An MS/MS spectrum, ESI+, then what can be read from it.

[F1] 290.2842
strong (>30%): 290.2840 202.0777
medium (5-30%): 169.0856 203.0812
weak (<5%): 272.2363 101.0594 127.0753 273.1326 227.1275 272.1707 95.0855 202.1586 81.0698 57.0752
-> No confident formula. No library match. Retention time: 572 s.

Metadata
Listed for the study as a whole: Synechococcus, environmental samples
Instrument: Orbitrap Exploris 480
Material: DOM extract with high algal extract (45 ug)
Method: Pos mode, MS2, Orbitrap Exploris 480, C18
Dataset: DOM Interlab Ring Trial LCMS - Lab 26
Tags: LCMS, DOM, Algal, Interlab
